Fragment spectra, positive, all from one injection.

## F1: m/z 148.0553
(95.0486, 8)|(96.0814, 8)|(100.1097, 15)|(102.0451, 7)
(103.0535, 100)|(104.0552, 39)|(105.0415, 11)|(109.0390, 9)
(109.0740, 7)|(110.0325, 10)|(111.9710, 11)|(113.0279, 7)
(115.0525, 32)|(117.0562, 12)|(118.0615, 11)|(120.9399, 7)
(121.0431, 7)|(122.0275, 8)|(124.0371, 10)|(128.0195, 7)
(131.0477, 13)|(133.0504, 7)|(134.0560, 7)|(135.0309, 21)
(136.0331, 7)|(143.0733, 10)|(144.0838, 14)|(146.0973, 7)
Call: Unassigned. RT 2.0 min.

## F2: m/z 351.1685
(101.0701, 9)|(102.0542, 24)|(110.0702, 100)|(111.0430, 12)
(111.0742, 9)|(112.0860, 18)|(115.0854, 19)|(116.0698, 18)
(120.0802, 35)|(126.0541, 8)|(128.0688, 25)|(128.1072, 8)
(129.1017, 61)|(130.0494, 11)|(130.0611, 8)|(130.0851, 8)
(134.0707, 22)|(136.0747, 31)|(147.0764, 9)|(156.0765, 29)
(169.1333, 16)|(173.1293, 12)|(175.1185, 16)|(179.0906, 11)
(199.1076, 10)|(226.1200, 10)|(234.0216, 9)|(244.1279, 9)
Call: Candidate ion formulas, none certain: C21H23N2O3+ (score 0.68, explains 93%). If right, neutral C21H22N2O3, [M+H]+. Assuming C21H23N2O3+: fragment formulas: 226.1200 C15H16NO+, 199.1076 C9H15N2O3+, 169.1333 C9H17N2O+, 147.0764 C5H11N2O3+, 136.0747 C8H10NO+, 130.0851 C6H12NO2+, 130.0494 C5H8NO3+, 129.1017 C6H13N2O+, 128.1072 C7H14NO+, 128.0688 C6H10NO2+, 126.0541 C6H8NO2+, 116.0698 C5H10NO2+, 115.0854 C5H11N2O+, 111.0430 C6H7O2+, 102.0542 C4H8NO2+, 101.0701 C4H9N2O+. RT 3.8 min.

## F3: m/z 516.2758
(116.0696, 63) <C5H10NO2+>|(120.0792, 52)|(126.0539, 52) <C6H8NO2+>|(128.0707, 20) <C6H10NO2+>
(129.1001, 27)|(132.1016, 22) <C6H14NO2+>|(136.0733, 20)|(138.0540, 46) <C7H8NO2+>
(144.0643, 38) <C6H10NO3+>|(148.0587, 43) <C5H10NO4+>|(155.0801, 44) <C7H11N2O2+>|(159.0908, 33) <C10H11N2+>
(168.0655, 30) <C8H10NO3+>|(171.1113, 20) <C8H15N2O2+>|(183.1489, 31) <C10H19N2O+>|(184.0753, 21) <C12H10NO+>
(186.0746, 36)|(199.1070, 31) <C9H15N2O3+>|(203.1039, 21)|(215.1394, 100)
(229.0965, 35) <C13H13N2O2+>|(229.1546, 92)|(233.1475, 19) <C10H21N2O4+>|(244.1317, 19) <C15H18NO2+>
(245.0956, 58) <C18H13O+>|(245.1272, 22) <C14H17N2O2+>|(302.1482, 24) <C16H20N3O3+>|(330.2014, 49)
Call: Best ion formula, uncertain: C26H38N5O6+. RT 5.3 min.

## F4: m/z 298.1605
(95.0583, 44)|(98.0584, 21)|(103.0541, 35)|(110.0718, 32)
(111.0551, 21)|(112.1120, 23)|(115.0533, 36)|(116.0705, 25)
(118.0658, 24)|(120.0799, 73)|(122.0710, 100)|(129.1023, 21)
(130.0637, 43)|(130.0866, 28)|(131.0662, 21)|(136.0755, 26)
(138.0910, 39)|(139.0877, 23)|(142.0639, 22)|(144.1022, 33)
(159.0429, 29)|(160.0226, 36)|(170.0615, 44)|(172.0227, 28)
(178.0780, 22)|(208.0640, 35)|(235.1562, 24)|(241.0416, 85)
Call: By mass alone: 116.0705 C5H10NO2+, 112.1120 C7H14N+. RT 5.3 min.

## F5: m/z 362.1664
(116.0691, 20) <C5H10NO2+>|(120.0445, 10) <C7H6NO+>|(132.0437, 11) <C8H6NO+>|(132.0809, 9) <C9H10N+>
(146.0602, 12) <C9H8NO+>|(158.0835, 11)|(158.0986, 9)|(160.0216, 100) <C5H6NO5+>
(161.0257, 12)|(172.0226, 12) <C6H6NO5+>|(174.0546, 13) <C10H8NO2+>|(187.0868, 17) <C11H11N2O+>
(203.0823, 14)|(208.0636, 24)|(211.0317, 16) <C8H7N2O5+>|(213.0488, 12) <C8H9N2O5+>
(239.0264, 93)|(240.0313, 14)|(241.0429, 46)|(253.1326, 9) <C16H17N2O+>
(263.1364, 11) <C14H19N2O3+ loss of C4H5NO2>|(267.0222, 27)|(296.0497, 11)|(314.0585, 16)
(316.1653, 50) <C17H22N3O3+ loss of CH2O2>|(342.0526, 15)|(345.1445, 15) <C18H21N2O5+ loss of NH3>|(362.1688, 22) <C18H24N3O5+ (precursor)>
Call: C18H24N3O5+; most likely C18H23N3O5 as [M+H]+. No structure assigned. Class: Carboxylic acids and derivatives. This scan alone may not settle the call. RT 5.4 min.

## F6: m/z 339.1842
(97.9891, 5)|(101.9487, 6)|(109.9901, 6)|(116.0693, 13) <C5H10NO2+>
(127.0158, 8)|(130.0631, 5)|(130.0861, 11) <C6H12NO2+>|(134.9549, 28)
(155.0424, 83)|(169.0298, 10)|(171.1485, 7) <C9H19N2O+>|(179.9640, 6)
(180.0229, 5)|(181.9586, 6)|(185.1629, 7) <C10H21N2O+>|(213.1606, 7)
(214.0611, 12)|(220.0894, 5)|(225.1465, 6)|(226.1503, 6)
(250.1765, 14)|(260.0659, 7)|(260.1925, 5)|(293.1543, 12)
(318.0782, 8)|(322.1628, 27) <C15H25NNaO5+ loss of NH3>|(327.1452, 10)|(339.1875, 100) <C15H28N2NaO5+ (precursor)>
Call: Best ion formula, uncertain: C15H28N2NaO5+. RT 7.1 min.
Possible structures for C15H28N2O5 [M+Na]+ (probability): 3-hydroxyundecanoyl asparagine, CCCCCCCCC(O)CC(=O)NC(CC(N)=O)C(=O)O (in silico) 11% | 4-amino-2-(decoxycarbonylamino)-4-oxobutanoic acid, CCCCCCCCCCOC(=O)NC(CC(N)=O)C(=O)O 4% | something else 85%

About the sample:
Organism: Photorhabdus or Xenorhabdus
Instrument: impact
Preparation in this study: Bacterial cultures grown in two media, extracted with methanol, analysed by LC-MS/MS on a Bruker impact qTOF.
Sample metadata: method: Bruker impact qTOF LC-MS/MS; extract: methanol; material: bacterial culture extract
Data set: PhotoXeno Thai screen
